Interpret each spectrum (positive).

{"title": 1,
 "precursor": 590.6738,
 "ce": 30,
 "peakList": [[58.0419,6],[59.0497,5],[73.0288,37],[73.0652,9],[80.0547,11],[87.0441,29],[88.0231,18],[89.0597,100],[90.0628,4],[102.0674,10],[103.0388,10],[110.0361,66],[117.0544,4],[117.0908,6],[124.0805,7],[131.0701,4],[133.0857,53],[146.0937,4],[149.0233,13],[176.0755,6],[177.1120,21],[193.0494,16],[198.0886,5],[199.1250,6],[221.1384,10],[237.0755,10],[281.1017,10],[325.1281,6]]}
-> By mass alone: 117.0908 C6H13O2+, 103.0388 C4H7O3+, 89.0597 C4H9O2+, 87.0441 C4H7O2+, 73.0652 C4H9O+, 73.0288 C3H5O2+. Often a marker: 89.0597 (polyethylene glycol unit); isomers are possible. The spectrum may be mixed. RT = 685 s

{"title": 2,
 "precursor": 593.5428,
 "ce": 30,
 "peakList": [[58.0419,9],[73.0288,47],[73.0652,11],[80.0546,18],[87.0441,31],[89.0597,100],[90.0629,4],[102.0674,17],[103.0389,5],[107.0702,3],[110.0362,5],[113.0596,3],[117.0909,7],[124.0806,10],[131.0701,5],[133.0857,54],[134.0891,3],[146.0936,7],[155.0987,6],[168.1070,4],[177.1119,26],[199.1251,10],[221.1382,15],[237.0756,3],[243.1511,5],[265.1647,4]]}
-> By mass alone: 117.0909 C6H13O2+, 103.0389 C4H7O3+, 89.0597 C4H9O2+, 87.0441 C4H7O2+, 73.0652 C4H9O+, 73.0288 C3H5O2+. Often a marker: 89.0597 (polyethylene glycol unit); isomers are possible. The spectrum may be mixed. RT = 680 s

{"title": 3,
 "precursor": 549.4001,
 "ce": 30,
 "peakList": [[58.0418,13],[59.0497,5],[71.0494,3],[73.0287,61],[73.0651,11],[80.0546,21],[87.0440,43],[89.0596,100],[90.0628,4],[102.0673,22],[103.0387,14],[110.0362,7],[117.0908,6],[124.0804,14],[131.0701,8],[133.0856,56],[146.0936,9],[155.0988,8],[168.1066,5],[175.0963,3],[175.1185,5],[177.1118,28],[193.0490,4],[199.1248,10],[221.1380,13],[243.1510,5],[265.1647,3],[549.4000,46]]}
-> By mass alone: 131.0701 C6H11O3+, 117.0908 C6H13O2+, 103.0387 C4H7O3+, 89.0596 C4H9O2+, 87.0440 C4H7O2+, 73.0651 C4H9O+, 73.0287 C3H5O2+, 59.0497 C3H7O+. Often a marker: 89.0596 (polyethylene glycol unit); isomers are possible. Ranked ion formulas (unconfirmed): C29H57O9+ (score 0.46, explains 81%). The spectrum may be mixed. RT = 679 s

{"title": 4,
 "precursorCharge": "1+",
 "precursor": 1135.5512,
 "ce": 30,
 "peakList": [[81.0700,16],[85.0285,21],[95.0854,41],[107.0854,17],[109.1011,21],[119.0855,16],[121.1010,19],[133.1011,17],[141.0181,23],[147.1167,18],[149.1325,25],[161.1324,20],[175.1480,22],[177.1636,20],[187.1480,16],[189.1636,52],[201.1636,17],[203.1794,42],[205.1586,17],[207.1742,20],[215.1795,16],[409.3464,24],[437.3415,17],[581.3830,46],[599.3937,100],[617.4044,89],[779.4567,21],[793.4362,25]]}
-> Ion formula C54H87O25+; adduct and structure open. (p = 0.98). RT = 674 s.
Peaks: 81.0700 C6H9+; 85.0285 C4H5O2+; 95.0854 C7H11+; 107.0854 C8H11+; 109.1011 C8H13+; 119.0855 C9H11+; 121.1010 C9H13+; 141.0181 C6H5O4+; 147.1167 C11H15+; 149.1325 C11H17+; 161.1324 C12H17+; 175.1480 C13H19+; 177.1636 C13H21+; 187.1480 C14H19+; 189.1636 C14H21+; 201.1636 C15H21+; 203.1794 C15H23+; 205.1586 C14H21O+; 207.1742 C14H23O+; 215.1795 C16H23+; 409.3464 C29H45O+; 437.3415 C30H45O2+; 779.4567 C42H67O13+; 793.4362 C42H65O14+

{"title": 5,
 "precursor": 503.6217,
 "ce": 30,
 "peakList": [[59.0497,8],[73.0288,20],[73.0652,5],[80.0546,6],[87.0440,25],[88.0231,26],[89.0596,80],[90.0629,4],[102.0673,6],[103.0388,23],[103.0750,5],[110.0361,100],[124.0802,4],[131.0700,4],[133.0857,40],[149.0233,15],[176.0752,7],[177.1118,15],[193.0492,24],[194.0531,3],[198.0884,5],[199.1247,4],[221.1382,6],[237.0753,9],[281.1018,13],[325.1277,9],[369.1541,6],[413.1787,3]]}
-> By mass alone: 103.0388 C4H7O3+, 89.0596 C4H9O2+, 87.0440 C4H7O2+, 73.0288 C3H5O2+, 59.0497 C3H7O+. Often a marker: 89.0596 (polyethylene glycol unit); isomers are possible. The spectrum may be mixed. RT = 677 s

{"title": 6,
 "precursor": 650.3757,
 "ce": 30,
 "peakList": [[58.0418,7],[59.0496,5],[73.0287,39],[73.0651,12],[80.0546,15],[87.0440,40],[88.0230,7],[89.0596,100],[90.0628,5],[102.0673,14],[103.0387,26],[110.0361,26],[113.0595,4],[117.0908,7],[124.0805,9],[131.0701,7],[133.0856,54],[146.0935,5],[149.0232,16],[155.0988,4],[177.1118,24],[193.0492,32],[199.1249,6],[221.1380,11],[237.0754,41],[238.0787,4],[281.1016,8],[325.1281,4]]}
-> By mass alone: 131.0701 C6H11O3+, 117.0908 C6H13O2+, 103.0387 C4H7O3+, 89.0596 C4H9O2+, 87.0440 C4H7O2+, 73.0651 C4H9O+, 73.0287 C3H5O2+, 59.0496 C3H7O+. Often a marker: 89.0596 (polyethylene glycol unit); isomers are possible. The spectrum may be mixed. RT = 685 s

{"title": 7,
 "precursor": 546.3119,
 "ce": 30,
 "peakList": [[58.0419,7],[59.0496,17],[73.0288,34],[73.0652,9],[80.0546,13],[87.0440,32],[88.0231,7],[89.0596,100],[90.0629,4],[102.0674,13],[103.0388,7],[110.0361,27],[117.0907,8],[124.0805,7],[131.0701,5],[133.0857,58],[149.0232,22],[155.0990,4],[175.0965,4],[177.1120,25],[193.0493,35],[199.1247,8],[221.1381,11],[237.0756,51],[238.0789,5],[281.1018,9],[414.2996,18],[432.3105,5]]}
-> By mass alone: 131.0701 C6H11O3+, 117.0907 C6H13O2+, 103.0388 C4H7O3+, 89.0596 C4H9O2+, 87.0440 C4H7O2+, 73.0652 C4H9O+, 73.0288 C3H5O2+, 59.0496 C3H7O+. Often a marker: 89.0596 (polyethylene glycol unit); isomers are possible. The spectrum may be mixed. RT = 675 s

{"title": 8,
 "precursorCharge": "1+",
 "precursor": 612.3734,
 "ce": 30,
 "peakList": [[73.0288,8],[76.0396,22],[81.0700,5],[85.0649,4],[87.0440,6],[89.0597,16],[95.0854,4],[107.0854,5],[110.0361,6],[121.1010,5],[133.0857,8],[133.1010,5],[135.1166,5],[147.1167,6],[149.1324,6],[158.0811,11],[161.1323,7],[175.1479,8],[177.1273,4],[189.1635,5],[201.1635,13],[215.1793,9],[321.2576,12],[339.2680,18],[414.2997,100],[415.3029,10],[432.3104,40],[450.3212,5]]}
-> Likely formula C32H53NO10 ([M+H]+, ion C32H54NO10+). (p = 0.85). RT = 688 s.
Possible structures for C32H53NO10 [M+H]+ (probability): 8% CC(CCC(=O)NCC(=O)O)C1CCC2C3C(O)CC4CC(OC5OC(CO)C(O)C(O)C5O)CCC4(C)C3CCC12C (in silico); 5% CC(CCC(=O)NCC(=O)O)C1CCC2C3CCC4CC(OC5OC(CO)C(O)C(O)C5O)CCC4(C)C3CC(O)C12C; 87% not listed
Peaks: 73.0288 C3H5O2+; 76.0396 C2H6NO2+; 81.0700 C6H9+; 85.0649 C5H9O+; 87.0440 C4H7O2+; 89.0597 C4H9O2+; 95.0854 C7H11+; 107.0854 C8H11+; 121.1010 C9H13+; 135.1166 C10H15+; 147.1167 C11H15+; 149.1324 C11H17+; 158.0811 C7H12NO3+; 161.1323 C12H17+; 175.1479 C13H19+; 177.1273 C12H17O+; 189.1635 C14H21+; 201.1635 C15H21+; 215.1793 C16H23+; 321.2576 C24H33+; 339.2680 C24H35O+; 414.2997 C26H40NO3+ (C6H14O7 lost); 432.3104 C26H42NO4+ (C6H12O6 lost); 450.3212 C26H44NO5+ (C6H10O5 lost)

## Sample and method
Mass spectrometer: Thermo Scientific Q Exactive Plus
Accession: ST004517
